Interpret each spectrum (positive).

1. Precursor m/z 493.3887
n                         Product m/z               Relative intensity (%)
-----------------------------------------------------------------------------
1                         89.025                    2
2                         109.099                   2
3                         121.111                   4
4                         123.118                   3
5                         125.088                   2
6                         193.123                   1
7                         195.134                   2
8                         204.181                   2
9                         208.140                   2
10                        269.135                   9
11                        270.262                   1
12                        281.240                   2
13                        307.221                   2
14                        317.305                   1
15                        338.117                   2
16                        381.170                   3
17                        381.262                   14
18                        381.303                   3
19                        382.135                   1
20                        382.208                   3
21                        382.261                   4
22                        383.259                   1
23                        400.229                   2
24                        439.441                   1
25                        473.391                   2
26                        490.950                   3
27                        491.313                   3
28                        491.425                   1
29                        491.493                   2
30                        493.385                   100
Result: Ion C28H54NaO5+, likely [M+Na]+ of C28H54O5; structure open. This scan alone may not settle the call. (p = 0.75). It comes off at 567 s.
Possible structures for C28H54O5 [M+Na]+ (probability): 2-ethylhexyl 6-[6-(2-ethylhexoxy)-6-oxohexoxy]hexanoate, CCCCC(CC)COC(=O)CCCCCOCCCCCC(=O)OCC(CC)CCCC, p=15%; something else, p=85%
Peak assignments: 89.025 C3H5O3+; 123.118 C9H15+; 193.123 C12H17O2+; 195.134 C10H20NaO2+; 307.221 C17H32NaO3+; 317.305 C19H41O3+; 381.262 C20H38NaO5+; 381.303 C23H41O4+; 493.385 C28H54NaO5+ precursor

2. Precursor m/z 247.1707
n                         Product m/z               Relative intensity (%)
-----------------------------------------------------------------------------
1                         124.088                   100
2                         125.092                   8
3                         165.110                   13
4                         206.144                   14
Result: Tentative composition C16H23O2+. This scan alone may not settle the call. (p = 0.77). It comes off at 595 s.

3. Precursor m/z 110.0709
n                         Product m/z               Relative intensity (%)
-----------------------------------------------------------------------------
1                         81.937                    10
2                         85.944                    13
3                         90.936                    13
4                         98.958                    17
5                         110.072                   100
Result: Tentative composition C5H8N3+. It comes off at 597 s.

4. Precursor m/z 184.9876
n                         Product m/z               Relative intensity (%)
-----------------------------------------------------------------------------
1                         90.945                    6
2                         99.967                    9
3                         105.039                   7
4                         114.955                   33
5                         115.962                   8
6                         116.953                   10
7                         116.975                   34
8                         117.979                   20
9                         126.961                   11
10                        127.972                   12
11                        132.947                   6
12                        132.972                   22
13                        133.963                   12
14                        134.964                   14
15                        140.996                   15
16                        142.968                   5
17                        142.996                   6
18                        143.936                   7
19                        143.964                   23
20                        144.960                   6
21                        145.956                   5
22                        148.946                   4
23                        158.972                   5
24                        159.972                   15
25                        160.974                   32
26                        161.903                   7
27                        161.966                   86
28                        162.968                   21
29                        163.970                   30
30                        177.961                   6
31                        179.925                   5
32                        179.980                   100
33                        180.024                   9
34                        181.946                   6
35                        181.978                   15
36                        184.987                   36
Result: Reads as inorganic or metal-containing ion. (p = 0.80). It comes off at 598 s.

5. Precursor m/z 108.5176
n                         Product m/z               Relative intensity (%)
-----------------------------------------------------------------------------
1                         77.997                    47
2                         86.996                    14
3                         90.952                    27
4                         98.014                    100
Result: Reads as inorganic or metal-containing ion. This scan alone may not settle the call. (p = 0.78). It comes off at 598 s.

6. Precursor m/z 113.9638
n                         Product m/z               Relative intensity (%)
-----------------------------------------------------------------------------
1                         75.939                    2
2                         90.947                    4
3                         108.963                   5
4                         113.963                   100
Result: Probably not a sample metabolite as such: iron adduct ion, FeC2H4NO+. This scan alone may not settle the call. (p = 0.95). It comes off at 599 s.

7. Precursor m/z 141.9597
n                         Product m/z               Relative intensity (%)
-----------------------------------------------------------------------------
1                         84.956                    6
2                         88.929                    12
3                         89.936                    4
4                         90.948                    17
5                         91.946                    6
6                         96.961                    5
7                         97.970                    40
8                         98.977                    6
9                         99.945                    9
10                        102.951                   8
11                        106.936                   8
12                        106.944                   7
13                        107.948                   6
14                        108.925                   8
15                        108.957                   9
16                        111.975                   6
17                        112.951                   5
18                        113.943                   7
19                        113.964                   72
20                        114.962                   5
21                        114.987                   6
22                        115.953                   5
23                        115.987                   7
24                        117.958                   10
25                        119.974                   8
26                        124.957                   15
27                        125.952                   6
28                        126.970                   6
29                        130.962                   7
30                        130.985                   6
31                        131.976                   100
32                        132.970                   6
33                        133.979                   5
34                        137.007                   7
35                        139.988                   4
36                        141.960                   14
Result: Reads as inorganic or metal-containing ion. (p = 0.80). It comes off at 599 s.

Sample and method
Source given for the study: environmental samples
Acquired on: maXis
Run details: method: reverse phase C18, positive ESI, maXis II; material: soil swab near human cadaver; setting: semi-arid steppe facility; treatment: cadaver decomposition
Data set: Postmortem interval prediction using metabolomics - Soil samples during body decomposition
MassIVE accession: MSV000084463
